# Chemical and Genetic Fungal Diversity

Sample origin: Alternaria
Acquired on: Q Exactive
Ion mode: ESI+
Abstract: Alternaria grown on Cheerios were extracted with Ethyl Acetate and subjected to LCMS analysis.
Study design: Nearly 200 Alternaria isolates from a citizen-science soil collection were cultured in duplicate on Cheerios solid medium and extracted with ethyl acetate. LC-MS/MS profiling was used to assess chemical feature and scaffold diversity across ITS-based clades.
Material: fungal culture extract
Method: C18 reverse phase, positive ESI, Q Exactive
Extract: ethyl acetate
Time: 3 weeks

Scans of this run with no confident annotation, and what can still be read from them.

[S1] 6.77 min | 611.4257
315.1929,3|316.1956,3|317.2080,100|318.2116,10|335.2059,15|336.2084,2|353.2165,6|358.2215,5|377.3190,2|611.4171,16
Tentatively the lipid FA 18:3;O (C18H30O3, [2M+Na]+). This ion alone may not settle the call. Confidence 0.65.
Fragment ions: 317.2080: C18H30NaO3+

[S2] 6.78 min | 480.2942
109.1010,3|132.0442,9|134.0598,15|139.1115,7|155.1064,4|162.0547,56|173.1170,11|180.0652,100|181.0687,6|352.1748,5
Ion C26H42NO7+, likely [M+H]+ of C26H41NO7; structure open. Confidence 0.85.
Fragment ions: 132.0442: C8H6NO+; 134.0598: C8H8NO+; 139.1115: C9H15O+; 162.0547: C9H8NO2+; 173.1170: C9H17O3+; 180.0652: C9H10NO3+; 352.1748: C18H26NO6+ (loss of C8H16O)

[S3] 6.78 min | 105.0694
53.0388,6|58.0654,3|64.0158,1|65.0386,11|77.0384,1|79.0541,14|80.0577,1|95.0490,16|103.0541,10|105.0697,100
The ion is C8H9+. Confidence 0.97.
Fragment ions: 53.0388: C4H5+ (loss of C4H4); 65.0386: C5H5+ (loss of C3H4); 77.0384: C6H5+ (loss of C2H4); 79.0541: C6H7+ (loss of C2H2); 105.0697: C8H9+ precursor
Candidates for C8H10O [M+H-H2O]+, with the chance of each: 2-Phenylethanol, OCCc1ccccc1 (0.31); 1-Phenylethanol, CC(O)c1ccccc1 (0.07); 4-Ethylphenol, CCc1ccc(O)cc1 (0.06); not listed (0.56)

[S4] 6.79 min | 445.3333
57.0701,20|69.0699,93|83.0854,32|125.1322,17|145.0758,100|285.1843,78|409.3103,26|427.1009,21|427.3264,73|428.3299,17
Small ions: 145.0758 C9H9N2+, 125.1322 C9H17+, 83.0854 C6H11+, 69.0699 C5H9+, 57.0701 C4H9+. Formula: undetermined. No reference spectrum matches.

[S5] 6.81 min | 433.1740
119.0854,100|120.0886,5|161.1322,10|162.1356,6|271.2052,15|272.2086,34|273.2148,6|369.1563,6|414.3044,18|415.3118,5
Small ions: 161.1322 C12H17+, 119.0854 C9H11+. Formula: undetermined. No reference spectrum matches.

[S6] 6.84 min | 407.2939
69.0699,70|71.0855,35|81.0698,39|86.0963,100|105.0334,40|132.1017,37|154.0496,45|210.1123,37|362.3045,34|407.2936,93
Small ions: 154.0496 C7H8NO3+, 132.1017 C6H14NO2+, 86.0963 C5H12N+, 81.0698 C6H9+, 71.0855 C5H11+, 69.0699 C5H9+. Formula: undetermined. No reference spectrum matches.

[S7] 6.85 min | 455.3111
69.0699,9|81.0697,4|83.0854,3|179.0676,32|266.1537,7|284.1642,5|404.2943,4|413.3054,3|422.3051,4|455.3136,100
Small ions: 83.0854 C6H11+, 81.0697 C6H9+, 69.0699 C5H9+. Formula: undetermined. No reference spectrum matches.

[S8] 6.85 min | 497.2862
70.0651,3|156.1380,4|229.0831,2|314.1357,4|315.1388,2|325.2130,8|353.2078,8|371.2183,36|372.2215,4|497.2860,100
Ion C28H42NaO6+, likely [M+Na]+ of C28H42O6; structure open. Class: Prenol lipids. Confidence 0.83.
Fragment ions: 229.0831: C12H14NaO3+; 325.2130: C20H30NaO2+ (loss of C8H12O4); 353.2078: C21H30NaO3+ (loss of C7H12O3); 371.2183: C21H32NaO4+ (loss of C7H10O2); 497.2860: C28H42NaO6+ precursor

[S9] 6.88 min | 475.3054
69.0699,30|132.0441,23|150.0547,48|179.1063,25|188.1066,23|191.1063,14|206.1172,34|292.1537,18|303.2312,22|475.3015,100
Small ions: 69.0699 C5H9+. Formula: undetermined. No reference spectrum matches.

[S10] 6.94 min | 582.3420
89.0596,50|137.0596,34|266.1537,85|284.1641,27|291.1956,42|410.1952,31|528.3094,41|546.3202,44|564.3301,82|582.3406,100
Losses from the precursor: 2 H2O to 546.3202, 3 H2O to 528.3094. Ranked ion formulas (unconfirmed): C34H48NO7+ (score 0.86, explains 100%). If C34H48NO7+: fragment formulas: 564.3301 C34H46NO6+, 546.3202 C34H44NO5+, 528.3094 C34H42NO4+, 410.1952 C24H28NO5+, 291.1956 C18H27O3+, 284.1641 C18H22NO2+, 266.1537 C18H20NO+, 137.0596 C8H9O2+. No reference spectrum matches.

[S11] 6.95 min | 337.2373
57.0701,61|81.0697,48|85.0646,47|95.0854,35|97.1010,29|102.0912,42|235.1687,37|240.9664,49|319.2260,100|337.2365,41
Ion C20H33O4+, likely [M+H]+ of C20H32O4; structure open. Confidence 0.73.
Fragment ions: 57.0701: C4H9+; 81.0697: C6H9+; 85.0646: C5H9O+; 95.0854: C7H11+; 97.1010: C7H13+; 235.1687: C15H23O2+ (loss of C5H10O2); 319.2260: C20H31O3+ (loss of H2O); 337.2365: C20H33O4+ precursor

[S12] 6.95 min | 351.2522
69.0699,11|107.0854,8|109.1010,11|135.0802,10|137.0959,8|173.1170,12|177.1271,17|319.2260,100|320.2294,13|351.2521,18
Ion C21H35O4+, likely [M+H]+ of C21H34O4; structure open. Confidence 0.81.
Fragment ions: 69.0699: C5H9+; 107.0854: C8H11+; 109.1010: C8H13+; 135.0802: C9H11O+; 137.0959: C9H13O+; 173.1170: C9H17O3+ (loss of C12H18O); 177.1271: C12H17O+ (loss of C9H18O3); 319.2260: C20H31O3+ (loss of CH4O); 351.2521: C21H35O4+ precursor

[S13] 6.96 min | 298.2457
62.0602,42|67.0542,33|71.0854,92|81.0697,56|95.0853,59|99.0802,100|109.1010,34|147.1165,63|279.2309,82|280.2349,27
Ion formula probably C18H33O3+. The selected precursor is its M+1 isotope peak. Confidence 0.88.

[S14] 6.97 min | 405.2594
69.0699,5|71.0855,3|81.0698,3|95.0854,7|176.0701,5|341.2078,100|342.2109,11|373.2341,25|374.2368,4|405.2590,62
Ion C22H38NaO5+, likely [M+Na]+ of C22H38O5; structure open. Confidence 0.81.
Fragment ions: 69.0699: C5H9+; 95.0854: C7H11+; 373.2341: C21H34NaO4+ (loss of CH4O); 405.2590: C22H38NaO5+ precursor
Candidates for C22H38O5 [M+Na]+, with the chance of each: CCCCCC(C=CC1C(OC)CC(=O)C1CCCCCCC(=O)O)OC (0.12); not listed (0.88)

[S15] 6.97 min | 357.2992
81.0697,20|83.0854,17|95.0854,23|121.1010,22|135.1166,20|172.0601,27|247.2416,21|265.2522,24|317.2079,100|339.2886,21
The ion is C21H41O4+. Class: Glycerolipids. Confidence 1.00.
Fragment ions: 81.0697: C6H9+; 83.0854: C6H11+; 95.0854: C7H11+; 135.1166: C10H15+; 247.2416: C18H31+ (loss of C3H10O4); 265.2522: C18H33O+ (loss of C3H8O3); 339.2886: C21H39O3+ (loss of H2O)

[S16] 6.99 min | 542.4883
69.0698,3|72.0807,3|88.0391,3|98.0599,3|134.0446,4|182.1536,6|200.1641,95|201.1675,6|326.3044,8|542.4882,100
Ion formula probably C31H64N3O4+. Confidence 0.58.
Fragment ions: 134.0446: C4H8NO4+; 182.1536: C11H20NO+; 200.1641: C11H22NO2+; 326.3044: C20H40NO2+; 542.4882: C31H64N3O4+ precursor

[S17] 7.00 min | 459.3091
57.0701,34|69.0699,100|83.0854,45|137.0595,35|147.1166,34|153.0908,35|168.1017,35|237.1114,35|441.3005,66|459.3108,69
Ion C28H43O5+, likely [M+H]+ of C28H42O5; structure open. Confidence 0.82.
Fragment ions: 57.0701: C4H9+; 69.0699: C5H9+; 83.0854: C6H11+; 137.0595: C8H9O2+; 147.1166: C11H15+; 153.0908: C9H13O2+; 237.1114: C13H17O4+; 441.3005: C28H41O4+ (loss of H2O); 459.3108: C28H43O5+ precursor
Candidates for C28H42O5 [M+H]+, with the chance of each: CC(C)C(C)C=CC(C)C1CCC2(O)C3=CC(=O)C45CC(O)CCC4(C)C3(CCC12C)OO5 (in silico) (0.07); Chaxine B, CC(C)C(C)C=CC(C)C1CCC2C(=CC(=O)OC3(C)CCC(O)CC3=O)C(=O)CCC21C (0.06); not listed (0.87)

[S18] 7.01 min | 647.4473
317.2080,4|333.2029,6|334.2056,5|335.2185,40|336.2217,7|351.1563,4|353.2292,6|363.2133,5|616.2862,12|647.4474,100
Ion formula probably C36H64NaO8+. Confidence 0.79.
Fragment ions: 317.2080: C18H30NaO3+; 333.2029: C18H30NaO4+; 335.2185: C18H32NaO4+; 353.2292: C18H34NaO5+; 363.2133: C19H32NaO5+; 647.4474: C36H64NaO8+ precursor

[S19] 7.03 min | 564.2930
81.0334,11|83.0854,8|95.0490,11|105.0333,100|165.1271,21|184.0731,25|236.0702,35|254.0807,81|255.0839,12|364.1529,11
Small ions: 165.1271 C11H17O+, 95.0490 C6H7O+, 83.0854 C6H11+, 81.0334 C5H5O+. Formula: undetermined. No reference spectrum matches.

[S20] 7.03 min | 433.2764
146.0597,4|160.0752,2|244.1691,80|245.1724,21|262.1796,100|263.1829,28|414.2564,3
Formula: undetermined. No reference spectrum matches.

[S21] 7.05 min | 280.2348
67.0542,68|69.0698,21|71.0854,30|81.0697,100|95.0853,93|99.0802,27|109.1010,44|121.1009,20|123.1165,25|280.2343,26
Ion formula probably C18H31O2+. The selected precursor is its M+1 isotope peak. Confidence 0.88.

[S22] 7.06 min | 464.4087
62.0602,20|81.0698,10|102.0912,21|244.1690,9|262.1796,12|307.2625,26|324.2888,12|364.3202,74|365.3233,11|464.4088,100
Ion C29H54NO3+, likely [M+H]+ of C29H53NO3; structure open. Class: Fatty Acyls. Confidence 0.80.
Fragment ions: 62.0602: C2H8NO+; 81.0698: C6H9+; 102.0912: C5H12NO+; 244.1690: C16H22NO+; 307.2625: C20H35O2+ (loss of C9H19NO); 324.2888: C20H38NO2+ (loss of C9H16O); 364.3202: C23H42NO2+ (loss of C6H12O); 464.4088: C29H54NO3+ precursor
Candidates for C29H53NO3 [M+H]+, with the chance of each: CCCCCC=CCC=CCCCCCCCC(=O)OCCN1C(C)(C)CC(O)CC1(C)C (in silico) (0.20); not listed (0.80)

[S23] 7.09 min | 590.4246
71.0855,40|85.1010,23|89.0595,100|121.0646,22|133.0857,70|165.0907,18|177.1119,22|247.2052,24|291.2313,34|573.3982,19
Tentatively CCCCCCCCCc1ccc(OCCOCCOCCOCCOCCOCCOCCOCCO)cc1 or a related isomer (C31H56O9, [M+NH4]+). Class: Phenol ethers. Confidence 0.52.
Fragment ions: 71.0855: C5H11+; 85.1010: C6H13+; 121.0646: C8H9O+; 165.0907: C10H13O2+; 247.2052: C17H27O+; 291.2313: C19H31O2+; 573.3982: C31H57O9+ (loss of NH3)
Candidates for C31H56O9 [M+NH4]+, with the chance of each: CCCCCCCCCc1ccc(OCCOCCOCCOCCOCCOCCOCCOCCO)cc1 (0.30); CCCCCCC(C)(C)c1ccc(OCCOCCOCCOCCOCCOCCOCCOCCO)cc1 (0.20); not listed (0.50)

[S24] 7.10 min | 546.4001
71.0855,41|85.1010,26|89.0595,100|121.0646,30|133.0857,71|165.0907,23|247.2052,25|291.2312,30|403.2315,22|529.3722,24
Tentatively CCCCCCCCCc1ccc(OCCOCCOCCOCCOCCOCCOCCO)cc1 or a related isomer (C29H52O8, [M+NH4]+). Class: Benzene and substituted derivatives. Confidence 0.52.
Fragment ions: 71.0855: C5H11+; 85.1010: C6H13+; 121.0646: C8H9O+; 165.0907: C10H13O2+; 247.2052: C17H27O+; 291.2312: C19H31O2+; 403.2315: C20H35O8+ (loss of C9H21N); 529.3722: C29H53O8+ (loss of NH3)
Candidates for C29H52O8 [M+NH4]+, with the chance of each: CCCCCCCCCc1ccc(OCCOCCOCCOCCOCCOCCOCCO)cc1 (0.21); CCCCCCC(C)(C)c1ccc(OCCOCCOCCOCCOCCOCCOCCO)cc1 (0.18); not listed (0.61)

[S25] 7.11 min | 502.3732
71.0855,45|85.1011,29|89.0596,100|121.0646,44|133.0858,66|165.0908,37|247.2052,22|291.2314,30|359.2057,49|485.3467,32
Tentatively CCCCCCCCCc1ccc(OCCOCCOCCOCCOCCOCCO)cc1 or a related isomer (C27H48O7, [M+NH4]+). Class: Benzene and substituted derivatives. Confidence 0.51.
Fragment ions: 71.0855: C5H11+; 85.1011: C6H13+; 121.0646: C8H9O+; 165.0908: C10H13O2+; 247.2052: C17H27O+; 359.2057: C18H31O7+ (loss of C9H21N); 485.3467: C27H49O7+ (loss of NH3)
Candidates for C27H48O7 [M+NH4]+, with the chance of each: CCCCCCC(C)(C)c1ccc(OCCOCCOCCOCCOCCOCCO)cc1 (0.21); CCCCCCCCCc1ccc(OCCOCCOCCOCCOCCOCCO)cc1 (0.14); not listed (0.65)

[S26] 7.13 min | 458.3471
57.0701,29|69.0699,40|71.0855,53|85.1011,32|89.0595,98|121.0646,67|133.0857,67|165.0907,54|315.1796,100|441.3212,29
Tentatively CCCCCCCCCc1ccc(OCCOCCOCCOCCOCCO)cc1 or a related isomer (C25H44O6, [M+NH4]+). Class: Benzene and substituted derivatives. Confidence 0.51.
Fragment ions: 57.0701: C4H9+; 69.0699: C5H9+; 71.0855: C5H11+; 85.1011: C6H13+; 121.0646: C8H9O+; 165.0907: C10H13O2+; 315.1796: C16H27O6+ (loss of C9H21N); 441.3212: C25H45O6+ (loss of NH3)
Candidates for C25H44O6 [M+NH4]+, with the chance of each: CCCCCCC(C)(C)c1ccc(OCCOCCOCCOCCOCCO)cc1 (0.28); CCCCCCCCCc1ccc(OCCOCCOCCOCCOCCO)cc1 (0.14); not listed (0.58)

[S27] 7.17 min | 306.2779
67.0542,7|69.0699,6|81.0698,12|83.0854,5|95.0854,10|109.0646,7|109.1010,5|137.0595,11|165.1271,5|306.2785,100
Ion formula probably C20H36NO+. May be an in-source fragment. Confidence 0.81.
Fragment ions: 67.0542: C5H7+; 69.0699: C5H9+; 81.0698: C6H9+; 83.0854: C6H11+; 95.0854: C7H11+; 109.0646: C7H9O+ (loss of C13H27N); 109.1010: C8H13+ (loss of C12H23NO); 165.1271: C11H17O+ (loss of C9H19N); 306.2785: C20H36NO+ precursor

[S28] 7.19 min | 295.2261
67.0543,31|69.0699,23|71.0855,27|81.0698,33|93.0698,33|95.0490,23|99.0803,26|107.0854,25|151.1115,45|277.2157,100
Tentatively the lipid FA 18:3;O (C18H30O3, [M+H]+). Confidence 0.55.
Fragment ions: 67.0543: C5H7+; 69.0699: C5H9+; 71.0855: C5H11+; 81.0698: C6H9+; 93.0698: C7H9+; 95.0490: C6H7O+; 99.0803: C6H11O+ (loss of C12H20O2); 107.0854: C8H11+ (loss of C10H20O3); 151.1115: C10H15O+ (loss of C8H16O2); 277.2157: C18H29O2+ (loss of H2O)

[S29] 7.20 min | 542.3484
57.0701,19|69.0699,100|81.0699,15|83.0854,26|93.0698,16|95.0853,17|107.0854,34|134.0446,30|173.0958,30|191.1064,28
Small ions: 107.0854 C8H11+, 95.0853 C7H11+, 93.0698 C7H9+, 83.0854 C6H11+, 81.0699 C6H9+, 69.0699 C5H9+, 57.0701 C4H9+. Ranked ion formulas (unconfirmed): C29H52NO6S+ (score 0.36, explains 100%). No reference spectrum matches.

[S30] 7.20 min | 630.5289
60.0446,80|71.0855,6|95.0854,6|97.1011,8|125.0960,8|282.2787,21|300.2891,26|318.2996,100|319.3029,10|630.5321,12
Tentatively the lipid Cer 36:1;O6 (C36H71NO7, [M+H]+). Confidence 0.71.
Fragment ions: 60.0446: C2H6NO+; 71.0855: C5H11+; 95.0854: C7H11+; 97.1011: C7H13+; 125.0960: C8H13O+; 282.2787: C18H36NO+; 300.2891: C18H38NO2+; 318.2996: C18H40NO3+; 630.5321: C36H72NO7+ precursor

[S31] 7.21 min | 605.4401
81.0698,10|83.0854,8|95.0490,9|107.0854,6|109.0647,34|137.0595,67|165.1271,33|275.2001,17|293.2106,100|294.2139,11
Ranked ion formulas (unconfirmed): C36H61O7+ (score 0.86, explains 95%). Top candidate: [M+H]+ of C36H60O7. If C36H61O7+: peaks explained: 293.2106 C18H29O3+, 275.2001 C18H27O2+, 165.1271 C11H17O+, 137.0595 C8H9O2+, 109.0647 C7H9O+, 107.0854 C8H11+, 95.0490 C6H7O+, 83.0854 C6H11+, 81.0698 C6H9+. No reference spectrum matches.

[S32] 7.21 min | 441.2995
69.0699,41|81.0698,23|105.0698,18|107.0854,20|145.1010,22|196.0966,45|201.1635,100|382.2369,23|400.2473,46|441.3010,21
The ion is C28H41O4+. This scan alone may not settle the call. Confidence 0.97.
Fragment ions: 69.0699: C5H9+; 81.0698: C6H9+; 105.0698: C8H9+; 107.0854: C8H11+; 145.1010: C11H13+; 201.1635: C15H21+; 441.3010: C28H41O4+ precursor

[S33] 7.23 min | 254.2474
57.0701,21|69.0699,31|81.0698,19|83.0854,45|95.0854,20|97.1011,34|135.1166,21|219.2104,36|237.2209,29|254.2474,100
Ion C16H32NO+, likely [M+H]+ of C16H31NO; structure open. Class: Fatty Acyls. Confidence 0.75.
Fragment ions: 57.0701: C4H9+ (loss of C12H23NO); 69.0699: C5H9+ (loss of C11H23NO); 81.0698: C6H9+ (loss of C10H23NO); 83.0854: C6H11+ (loss of C10H21NO); 95.0854: C7H11+ (loss of C9H21NO); 97.1011: C7H13+ (loss of C9H19NO); 135.1166: C10H15+ (loss of C6H17NO); 219.2104: C16H27+ (loss of H2O + NH3); 237.2209: C16H29O+ (loss of NH3); 254.2474: C16H32NO+ precursor

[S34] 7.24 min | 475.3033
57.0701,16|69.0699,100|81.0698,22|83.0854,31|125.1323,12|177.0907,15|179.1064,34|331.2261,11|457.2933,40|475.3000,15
Ion C28H43O6+, likely [M+H]+ of C28H42O6; structure open. Confidence 0.70.
Fragment ions: 57.0701: C4H9+; 69.0699: C5H9+; 81.0698: C6H9+; 83.0854: C6H11+; 125.1323: C9H17+; 177.0907: C11H13O2+; 179.1064: C11H15O2+; 331.2261: C21H31O3+ (loss of C7H12O3); 457.2933: C28H41O5+ (loss of H2O); 475.3000: C28H43O6+ precursor
Candidates for C28H42O6 [M+H]+, with the chance of each: CC(C)C(C)C=CC(C)C1CCC2(O)C(=CC(=O)OC3(C)CCC(O)CC3=O)C(=O)CCC12C (in silico) (0.11); not listed (0.89)
